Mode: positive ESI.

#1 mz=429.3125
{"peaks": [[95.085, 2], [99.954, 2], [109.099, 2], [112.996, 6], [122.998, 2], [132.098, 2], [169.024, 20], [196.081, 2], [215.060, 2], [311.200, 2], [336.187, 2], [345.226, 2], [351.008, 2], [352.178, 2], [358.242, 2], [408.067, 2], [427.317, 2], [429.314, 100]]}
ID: By mass alone: 169.024 C6H5N2O4+, 95.085 C7H11+. Retention 9.7 min.

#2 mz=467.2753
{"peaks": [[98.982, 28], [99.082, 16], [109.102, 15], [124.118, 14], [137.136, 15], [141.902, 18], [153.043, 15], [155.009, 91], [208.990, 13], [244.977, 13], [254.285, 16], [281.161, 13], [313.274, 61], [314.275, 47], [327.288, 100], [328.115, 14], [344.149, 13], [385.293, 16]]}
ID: Tentative composition C22H44O8P+. Retention 9.0 min.

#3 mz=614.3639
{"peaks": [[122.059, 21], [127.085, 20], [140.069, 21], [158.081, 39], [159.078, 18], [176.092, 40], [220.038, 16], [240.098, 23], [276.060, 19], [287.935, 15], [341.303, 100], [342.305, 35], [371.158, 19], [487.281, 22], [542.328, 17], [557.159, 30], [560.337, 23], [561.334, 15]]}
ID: By mass alone: 158.081 C7H12NO3+. Retention 9.3 min.

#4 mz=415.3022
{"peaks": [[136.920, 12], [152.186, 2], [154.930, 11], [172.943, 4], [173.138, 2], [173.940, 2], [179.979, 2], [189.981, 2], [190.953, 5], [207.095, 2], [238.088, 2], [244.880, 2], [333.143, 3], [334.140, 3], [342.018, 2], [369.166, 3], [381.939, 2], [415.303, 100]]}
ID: By mass alone: 173.138 C7H17N4O+. Retention 9.2 min.

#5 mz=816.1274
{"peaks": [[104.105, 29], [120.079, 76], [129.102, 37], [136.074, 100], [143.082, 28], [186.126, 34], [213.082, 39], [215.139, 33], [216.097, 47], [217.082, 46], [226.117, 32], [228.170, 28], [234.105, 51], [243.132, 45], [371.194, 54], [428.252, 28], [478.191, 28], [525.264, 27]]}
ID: Unknown. Retention 8.3 min.

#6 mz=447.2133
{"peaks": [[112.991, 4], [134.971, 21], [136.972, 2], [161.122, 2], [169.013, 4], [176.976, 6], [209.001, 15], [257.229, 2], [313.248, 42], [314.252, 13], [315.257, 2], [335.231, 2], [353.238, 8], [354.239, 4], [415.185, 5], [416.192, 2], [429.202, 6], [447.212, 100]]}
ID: Neutral losses: H2O to 429.202, CH4O to 415.185. Retention 9.5 min.

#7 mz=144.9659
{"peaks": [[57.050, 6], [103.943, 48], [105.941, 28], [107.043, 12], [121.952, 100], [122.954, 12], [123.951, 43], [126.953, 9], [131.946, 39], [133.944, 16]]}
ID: Likely inorganic or metal-containing ion. Retention 15.4 min.

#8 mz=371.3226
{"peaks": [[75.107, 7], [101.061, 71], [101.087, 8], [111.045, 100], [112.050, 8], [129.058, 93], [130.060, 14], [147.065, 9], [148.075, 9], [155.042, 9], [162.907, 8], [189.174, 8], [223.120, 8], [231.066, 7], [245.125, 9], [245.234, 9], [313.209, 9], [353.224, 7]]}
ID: Not annotated. Retention 12.7 min.

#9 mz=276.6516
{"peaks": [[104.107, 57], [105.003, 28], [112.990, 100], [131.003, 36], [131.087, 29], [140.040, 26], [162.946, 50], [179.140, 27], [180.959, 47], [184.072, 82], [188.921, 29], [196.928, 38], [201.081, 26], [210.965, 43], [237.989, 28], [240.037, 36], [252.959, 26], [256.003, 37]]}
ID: Not annotated. Retention 8.7 min.

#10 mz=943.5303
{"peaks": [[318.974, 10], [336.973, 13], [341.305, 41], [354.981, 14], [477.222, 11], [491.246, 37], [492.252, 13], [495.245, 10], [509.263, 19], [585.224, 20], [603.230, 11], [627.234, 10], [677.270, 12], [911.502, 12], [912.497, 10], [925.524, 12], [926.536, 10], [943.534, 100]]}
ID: Neutral losses: CH4O to 911.502. Retention 10.5 min.

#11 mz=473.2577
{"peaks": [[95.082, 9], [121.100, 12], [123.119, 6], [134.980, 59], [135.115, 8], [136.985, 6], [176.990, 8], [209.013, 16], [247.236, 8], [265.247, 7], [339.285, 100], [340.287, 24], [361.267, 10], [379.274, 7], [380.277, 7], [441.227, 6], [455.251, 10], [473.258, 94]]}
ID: By mass alone: 135.115 C10H15+, 121.100 C9H13+. Retention 9.7 min.

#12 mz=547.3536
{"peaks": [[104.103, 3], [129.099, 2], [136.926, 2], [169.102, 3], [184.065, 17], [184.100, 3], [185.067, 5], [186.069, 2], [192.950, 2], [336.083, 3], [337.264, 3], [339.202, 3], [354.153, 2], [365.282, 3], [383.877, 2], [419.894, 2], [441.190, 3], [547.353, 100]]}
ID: Unknown. Retention 9.1 min.

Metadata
Organism or sample type: Homo sapiens
Acquired on: maXis
Preparation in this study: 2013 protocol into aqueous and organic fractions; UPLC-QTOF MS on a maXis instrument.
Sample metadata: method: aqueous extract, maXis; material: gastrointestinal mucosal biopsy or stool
Data set: Human dataset
Tags: Human, Gastrointestinal tract
